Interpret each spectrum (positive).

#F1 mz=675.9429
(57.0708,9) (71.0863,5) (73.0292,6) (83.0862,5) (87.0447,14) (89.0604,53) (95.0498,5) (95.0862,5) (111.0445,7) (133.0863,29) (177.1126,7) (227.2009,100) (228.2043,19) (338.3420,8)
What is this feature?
Fragments with one fitting formula: 133.0863 C6H13O3+, 111.0445 C6H7O2+, 95.0862 C7H11+, 95.0498 C6H7O+, 89.0604 C4H9O2+, 87.0447 C4H7O2+, 73.0292 C3H5O2+, 57.0708 C4H9+. Formula: undetermined. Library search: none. Eluted at 15.8 min.

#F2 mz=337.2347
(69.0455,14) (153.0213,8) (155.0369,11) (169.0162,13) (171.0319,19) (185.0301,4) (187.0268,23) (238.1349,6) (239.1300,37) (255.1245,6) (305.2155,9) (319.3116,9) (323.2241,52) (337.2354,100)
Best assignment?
Ion formula probably C18H34NaO4+. Another ion of the same compound would help confirm this. Much of the strong signal is not assigned to this ion. Eluted at 15.8 min.

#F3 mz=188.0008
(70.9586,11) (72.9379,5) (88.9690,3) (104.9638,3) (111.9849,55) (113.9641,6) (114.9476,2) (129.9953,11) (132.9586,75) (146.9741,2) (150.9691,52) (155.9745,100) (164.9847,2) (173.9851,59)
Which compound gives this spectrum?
Likely inorganic or metal-containing ion. (p = 0.80). Eluted at 15.8 min.

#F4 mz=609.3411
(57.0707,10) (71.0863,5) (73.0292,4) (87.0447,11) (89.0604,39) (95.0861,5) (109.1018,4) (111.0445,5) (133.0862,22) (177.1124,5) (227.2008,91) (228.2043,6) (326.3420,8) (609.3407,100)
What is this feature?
Likely Cc1cc(CCC(=O)OCCOCCOCCOC(=O)CCc2cc(C)c(O)c(C(C)(C)C)c2)cc(C(C)(C)C)c1O (C34H50O8, [M+Na]+). Likely class: Benzene and substituted derivatives. Another ion of the same compound would help confirm this. (p = 0.86). Eluted at 15.8 min.
Assigned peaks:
- 57.0707 C4H9+ (*C(C)(C)C)
- 71.0863 C5H11+
- 73.0292 C3H5O2+
- 87.0447 C4H7O2+
- 95.0861 C7H11+
- 109.1018 C8H13+
- 111.0445 C6H7O2+
- 227.2008 C14H27O2+
- 609.3407 C34H50NaO8+ (precursor)

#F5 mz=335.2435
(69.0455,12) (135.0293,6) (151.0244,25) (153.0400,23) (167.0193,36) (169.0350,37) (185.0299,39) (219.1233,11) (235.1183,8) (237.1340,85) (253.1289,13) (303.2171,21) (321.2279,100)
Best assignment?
Precursor loses CH4O to 303.2171. Fragments with one fitting formula: 69.0455 C3H5N2+. Formula: undetermined. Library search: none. Eluted at 15.9 min.

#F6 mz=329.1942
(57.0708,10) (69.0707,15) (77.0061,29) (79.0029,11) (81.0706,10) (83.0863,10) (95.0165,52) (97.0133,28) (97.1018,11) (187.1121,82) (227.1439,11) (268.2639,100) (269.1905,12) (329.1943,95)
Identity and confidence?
Ion formula probably C13H25N6O4+. The call may need more than this one scan. Eluted at 15.9 min.

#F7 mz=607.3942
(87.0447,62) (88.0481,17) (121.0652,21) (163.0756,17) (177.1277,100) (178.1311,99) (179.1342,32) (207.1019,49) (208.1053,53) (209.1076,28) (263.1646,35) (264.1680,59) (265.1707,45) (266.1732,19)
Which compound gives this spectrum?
Fragments with one fitting formula: 121.0652 C8H9O+, 87.0447 C4H7O2+. Formula: undetermined. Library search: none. Eluted at 15.9 min.

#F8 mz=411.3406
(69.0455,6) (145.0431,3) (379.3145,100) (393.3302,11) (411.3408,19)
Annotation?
Precursor loses H2O to 393.3302, CH4O to 379.3145. Fragments with one fitting formula: 69.0455 C3H5N2+. Formula candidates: C24H47N2OS+ 0.22. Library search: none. Eluted at 15.9 min.

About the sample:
Acquired on: Q Exactive
Run type: blank
Title: Tiny Earth JGI strains Batch 1
Accession: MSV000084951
